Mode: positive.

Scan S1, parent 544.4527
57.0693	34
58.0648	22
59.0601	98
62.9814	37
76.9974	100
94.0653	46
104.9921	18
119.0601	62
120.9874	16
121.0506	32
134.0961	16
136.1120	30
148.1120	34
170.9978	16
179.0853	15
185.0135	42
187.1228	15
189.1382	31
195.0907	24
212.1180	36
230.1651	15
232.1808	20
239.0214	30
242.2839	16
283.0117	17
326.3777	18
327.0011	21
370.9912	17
Fragments with one fitting formula: 148.1120 C10H14N+, 136.1120 C9H14N+, 134.0961 C9H12N+, 119.0601 C7H7N2+, 94.0653 C6H8N+, 59.0601 C2H7N2+, 58.0648 C3H8N+. No confident formula. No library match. RT = 21.3 min

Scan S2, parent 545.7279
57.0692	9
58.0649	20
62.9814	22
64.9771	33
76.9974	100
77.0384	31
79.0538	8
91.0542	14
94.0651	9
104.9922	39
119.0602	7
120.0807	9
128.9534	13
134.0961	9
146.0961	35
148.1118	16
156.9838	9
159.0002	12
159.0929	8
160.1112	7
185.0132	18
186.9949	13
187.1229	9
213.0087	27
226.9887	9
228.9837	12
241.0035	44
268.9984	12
Fragments with one fitting formula: 148.1118 C10H14N+, 134.0961 C9H12N+, 120.0807 C8H10N+, 119.0602 C7H7N2+, 94.0651 C6H8N+, 91.0542 C7H7+, 79.0538 C6H7+, 77.0384 C6H5+, 58.0649 C3H8N+. No confident formula. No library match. RT = 21.5 min

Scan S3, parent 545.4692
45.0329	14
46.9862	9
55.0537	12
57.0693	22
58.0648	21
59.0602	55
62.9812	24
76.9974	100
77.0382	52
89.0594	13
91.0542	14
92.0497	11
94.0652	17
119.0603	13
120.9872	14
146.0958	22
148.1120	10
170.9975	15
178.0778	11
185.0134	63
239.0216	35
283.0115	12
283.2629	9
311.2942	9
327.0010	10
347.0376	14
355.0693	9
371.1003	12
Fragments with one fitting formula: 148.1120 C10H14N+, 119.0603 C7H7N2+, 94.0652 C6H8N+, 92.0497 C6H6N+, 91.0542 C7H7+, 89.0594 C4H9O2+, 77.0382 C6H5+, 59.0602 C2H7N2+, 58.0648 C3H8N+. No confident formula. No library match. RT = 21.3 min

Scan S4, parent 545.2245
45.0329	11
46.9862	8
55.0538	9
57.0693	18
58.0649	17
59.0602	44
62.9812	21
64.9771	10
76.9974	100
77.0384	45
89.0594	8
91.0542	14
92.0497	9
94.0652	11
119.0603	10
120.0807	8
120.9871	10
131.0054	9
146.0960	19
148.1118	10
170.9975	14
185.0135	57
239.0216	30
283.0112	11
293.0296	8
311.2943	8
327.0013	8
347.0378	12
Fragments with one fitting formula: 148.1118 C10H14N+, 120.0807 C8H10N+, 119.0603 C7H7N2+, 94.0652 C6H8N+, 92.0497 C6H6N+, 91.0542 C7H7+, 89.0594 C4H9O2+, 77.0384 C6H5+, 59.0602 C2H7N2+, 58.0649 C3H8N+, 55.0538 C4H7+. No confident formula. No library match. RT = 21.3 min

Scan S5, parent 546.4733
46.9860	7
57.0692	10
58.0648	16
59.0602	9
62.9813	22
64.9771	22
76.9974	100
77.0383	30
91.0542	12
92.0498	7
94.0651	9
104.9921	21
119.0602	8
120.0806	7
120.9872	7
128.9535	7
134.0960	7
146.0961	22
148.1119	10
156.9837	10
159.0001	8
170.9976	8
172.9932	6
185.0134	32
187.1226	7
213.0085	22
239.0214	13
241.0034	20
Fragments with one fitting formula: 148.1119 C10H14N+, 120.0806 C8H10N+, 119.0602 C7H7N2+, 94.0651 C6H8N+, 92.0498 C6H6N+, 91.0542 C7H7+, 77.0383 C6H5+, 59.0602 C2H7N2+, 58.0648 C3H8N+. No confident formula. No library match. RT = 21.4 min

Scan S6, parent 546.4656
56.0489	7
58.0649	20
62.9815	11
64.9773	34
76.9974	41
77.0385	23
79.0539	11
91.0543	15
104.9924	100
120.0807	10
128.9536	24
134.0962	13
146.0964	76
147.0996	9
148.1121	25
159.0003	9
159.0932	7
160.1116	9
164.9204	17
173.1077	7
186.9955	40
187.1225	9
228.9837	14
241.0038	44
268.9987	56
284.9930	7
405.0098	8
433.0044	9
Fragments with one fitting formula: 173.1077 C11H13N2+, 148.1121 C10H14N+, 134.0962 C9H12N+, 120.0807 C8H10N+, 91.0543 C7H7+, 79.0539 C6H7+, 77.0385 C6H5+, 58.0649 C3H8N+. Possible markers: 91.0543 (benzyl or tropylium). No confident formula. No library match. RT = 21.8 min

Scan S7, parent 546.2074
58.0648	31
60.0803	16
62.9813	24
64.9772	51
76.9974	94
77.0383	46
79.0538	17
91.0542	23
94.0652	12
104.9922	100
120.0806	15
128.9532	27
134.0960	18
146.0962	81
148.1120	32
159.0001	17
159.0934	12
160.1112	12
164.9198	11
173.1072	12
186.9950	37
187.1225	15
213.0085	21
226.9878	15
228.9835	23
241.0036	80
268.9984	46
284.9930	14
Fragments with one fitting formula: 173.1072 C11H13N2+, 148.1120 C10H14N+, 120.0806 C8H10N+, 94.0652 C6H8N+, 91.0542 C7H7+, 79.0538 C6H7+, 77.0383 C6H5+, 58.0648 C3H8N+. Possible markers: 120.0806 (phenylalanine immonium), 91.0542 (benzyl or tropylium). No confident formula. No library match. RT = 21.6 min

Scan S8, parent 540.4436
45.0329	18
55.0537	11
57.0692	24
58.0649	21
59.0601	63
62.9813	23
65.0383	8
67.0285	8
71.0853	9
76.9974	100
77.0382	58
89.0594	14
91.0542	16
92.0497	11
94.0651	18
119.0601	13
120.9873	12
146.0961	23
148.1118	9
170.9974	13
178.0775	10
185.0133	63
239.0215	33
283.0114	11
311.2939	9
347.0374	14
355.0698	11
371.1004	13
Fragments with one fitting formula: 148.1118 C10H14N+, 119.0601 C7H7N2+, 94.0651 C6H8N+, 92.0497 C6H6N+, 91.0542 C7H7+, 89.0594 C4H9O2+, 77.0382 C6H5+, 71.0853 C5H11+, 65.0383 C5H5+, 59.0601 C2H7N2+, 58.0649 C3H8N+. Possible markers: 91.0542 (benzyl or tropylium). No confident formula. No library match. RT = 21.2 min

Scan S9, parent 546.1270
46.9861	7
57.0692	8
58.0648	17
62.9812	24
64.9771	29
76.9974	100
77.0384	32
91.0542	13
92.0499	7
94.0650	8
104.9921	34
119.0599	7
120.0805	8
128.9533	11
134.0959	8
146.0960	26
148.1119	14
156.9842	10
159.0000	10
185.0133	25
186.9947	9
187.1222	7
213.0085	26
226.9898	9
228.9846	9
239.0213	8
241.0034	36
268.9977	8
Fragments with one fitting formula: 148.1119 C10H14N+, 120.0805 C8H10N+, 94.0650 C6H8N+, 92.0499 C6H6N+, 91.0542 C7H7+, 77.0384 C6H5+, 58.0648 C3H8N+. No confident formula. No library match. RT = 21.4 min

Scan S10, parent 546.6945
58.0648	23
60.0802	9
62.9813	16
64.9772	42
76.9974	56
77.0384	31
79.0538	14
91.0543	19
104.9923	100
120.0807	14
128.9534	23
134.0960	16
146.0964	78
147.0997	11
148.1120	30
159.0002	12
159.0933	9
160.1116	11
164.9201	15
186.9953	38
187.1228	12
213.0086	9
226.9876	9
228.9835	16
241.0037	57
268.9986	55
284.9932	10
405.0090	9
Fragments with one fitting formula: 148.1120 C10H14N+, 120.0807 C8H10N+, 91.0543 C7H7+, 79.0538 C6H7+, 77.0384 C6H5+, 58.0648 C3H8N+. Possible markers: 91.0543 (benzyl or tropylium). No confident formula. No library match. RT = 21.7 min

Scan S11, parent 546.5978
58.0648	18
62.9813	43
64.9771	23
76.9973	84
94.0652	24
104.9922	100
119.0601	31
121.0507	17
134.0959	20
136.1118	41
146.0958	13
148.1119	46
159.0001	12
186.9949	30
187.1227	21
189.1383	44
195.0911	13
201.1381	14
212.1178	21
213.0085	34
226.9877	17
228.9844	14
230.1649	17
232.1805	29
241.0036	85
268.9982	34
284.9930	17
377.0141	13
Fragments with one fitting formula: 148.1119 C10H14N+, 136.1118 C9H14N+, 119.0601 C7H7N2+, 94.0652 C6H8N+, 58.0648 C3H8N+. No confident formula. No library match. RT = 21.4 min

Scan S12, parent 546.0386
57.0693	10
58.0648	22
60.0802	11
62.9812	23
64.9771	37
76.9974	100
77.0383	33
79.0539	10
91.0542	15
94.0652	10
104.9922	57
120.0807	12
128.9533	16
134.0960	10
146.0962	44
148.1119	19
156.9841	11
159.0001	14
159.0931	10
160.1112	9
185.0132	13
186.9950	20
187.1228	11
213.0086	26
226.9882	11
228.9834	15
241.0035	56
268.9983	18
Fragments with one fitting formula: 148.1119 C10H14N+, 120.0807 C8H10N+, 94.0652 C6H8N+, 91.0542 C7H7+, 79.0539 C6H7+, 77.0383 C6H5+, 58.0648 C3H8N+. Possible markers: 91.0542 (benzyl or tropylium). No confident formula. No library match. RT = 21.5 min

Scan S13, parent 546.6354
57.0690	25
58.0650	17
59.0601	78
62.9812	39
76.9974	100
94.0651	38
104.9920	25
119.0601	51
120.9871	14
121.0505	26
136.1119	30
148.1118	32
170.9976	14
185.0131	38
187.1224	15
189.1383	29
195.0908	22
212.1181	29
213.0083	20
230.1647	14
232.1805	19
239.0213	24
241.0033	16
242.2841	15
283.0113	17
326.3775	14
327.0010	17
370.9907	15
Fragments with one fitting formula: 148.1118 C10H14N+, 136.1119 C9H14N+, 119.0601 C7H7N2+, 94.0651 C6H8N+, 59.0601 C2H7N2+, 58.0650 C3H8N+. No confident formula. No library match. RT = 21.3 min

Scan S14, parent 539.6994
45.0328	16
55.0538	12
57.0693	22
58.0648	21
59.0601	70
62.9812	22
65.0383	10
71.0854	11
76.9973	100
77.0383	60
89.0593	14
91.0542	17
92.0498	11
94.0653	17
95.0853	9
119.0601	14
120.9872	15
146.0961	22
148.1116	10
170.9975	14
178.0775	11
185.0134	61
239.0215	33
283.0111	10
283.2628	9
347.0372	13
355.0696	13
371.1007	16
Fragments with one fitting formula: 119.0601 C7H7N2+, 95.0853 C7H11+, 94.0653 C6H8N+, 92.0498 C6H6N+, 91.0542 C7H7+, 77.0383 C6H5+, 71.0854 C5H11+, 65.0383 C5H5+, 59.0601 C2H7N2+, 58.0648 C3H8N+. Possible markers: 91.0542 (benzyl or tropylium). No confident formula. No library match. RT = 21.2 min

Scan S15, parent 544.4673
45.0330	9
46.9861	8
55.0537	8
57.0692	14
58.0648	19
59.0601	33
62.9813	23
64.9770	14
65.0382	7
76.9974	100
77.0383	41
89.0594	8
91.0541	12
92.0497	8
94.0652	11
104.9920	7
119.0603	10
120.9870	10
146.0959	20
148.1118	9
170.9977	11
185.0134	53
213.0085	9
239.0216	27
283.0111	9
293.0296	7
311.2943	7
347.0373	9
Fragments with one fitting formula: 148.1118 C10H14N+, 119.0603 C7H7N2+, 94.0652 C6H8N+, 92.0497 C6H6N+, 91.0541 C7H7+, 89.0594 C4H9O2+, 77.0383 C6H5+, 65.0382 C5H5+, 59.0601 C2H7N2+, 58.0648 C3H8N+. No confident formula. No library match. RT = 21.3 min

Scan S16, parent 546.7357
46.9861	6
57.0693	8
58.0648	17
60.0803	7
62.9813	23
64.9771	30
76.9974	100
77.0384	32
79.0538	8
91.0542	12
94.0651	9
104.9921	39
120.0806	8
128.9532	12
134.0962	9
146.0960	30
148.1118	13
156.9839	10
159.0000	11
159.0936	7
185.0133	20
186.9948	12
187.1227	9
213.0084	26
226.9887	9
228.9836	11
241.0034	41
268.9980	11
Fragments with one fitting formula: 148.1118 C10H14N+, 134.0962 C9H12N+, 120.0806 C8H10N+, 94.0651 C6H8N+, 91.0542 C7H7+, 77.0384 C6H5+, 58.0648 C3H8N+. No confident formula. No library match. RT = 21.4 min

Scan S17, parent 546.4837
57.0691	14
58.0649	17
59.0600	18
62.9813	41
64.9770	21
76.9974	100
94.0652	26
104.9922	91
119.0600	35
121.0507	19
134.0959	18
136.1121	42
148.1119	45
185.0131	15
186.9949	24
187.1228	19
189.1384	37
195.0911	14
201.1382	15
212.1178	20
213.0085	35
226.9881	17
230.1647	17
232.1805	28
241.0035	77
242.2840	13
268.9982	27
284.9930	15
Fragments with one fitting formula: 148.1119 C10H14N+, 136.1121 C9H14N+, 119.0600 C7H7N2+, 94.0652 C6H8N+, 59.0600 C2H7N2+, 58.0649 C3H8N+. No confident formula. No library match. RT = 21.4 min

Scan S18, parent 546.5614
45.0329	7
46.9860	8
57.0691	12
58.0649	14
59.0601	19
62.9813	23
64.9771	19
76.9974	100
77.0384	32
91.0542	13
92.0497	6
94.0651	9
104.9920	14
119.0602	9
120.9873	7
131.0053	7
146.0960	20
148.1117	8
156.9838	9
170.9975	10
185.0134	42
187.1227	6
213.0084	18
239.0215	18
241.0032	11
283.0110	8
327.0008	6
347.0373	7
Fragments with one fitting formula: 148.1117 C10H14N+, 119.0602 C7H7N2+, 94.0651 C6H8N+, 92.0497 C6H6N+, 91.0542 C7H7+, 77.0384 C6H5+, 59.0601 C2H7N2+, 58.0649 C3H8N+. No confident formula. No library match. RT = 21.3 min

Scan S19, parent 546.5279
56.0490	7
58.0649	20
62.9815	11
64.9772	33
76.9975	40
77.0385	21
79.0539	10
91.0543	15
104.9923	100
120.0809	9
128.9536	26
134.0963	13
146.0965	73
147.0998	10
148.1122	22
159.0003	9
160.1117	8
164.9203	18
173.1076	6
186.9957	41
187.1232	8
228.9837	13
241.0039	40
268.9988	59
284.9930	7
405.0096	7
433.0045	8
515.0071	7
Fragments with one fitting formula: 173.1076 C11H13N2+, 148.1122 C10H14N+, 134.0963 C9H12N+, 120.0809 C8H10N+, 91.0543 C7H7+, 79.0539 C6H7+, 77.0385 C6H5+, 58.0649 C3H8N+. No confident formula. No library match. RT = 21.8 min

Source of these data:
Source given for the study: Water
Preparation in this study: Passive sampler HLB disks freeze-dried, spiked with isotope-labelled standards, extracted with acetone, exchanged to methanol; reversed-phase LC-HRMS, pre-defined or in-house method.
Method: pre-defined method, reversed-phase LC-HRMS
Material: drinking water passive sampler extract
Accession: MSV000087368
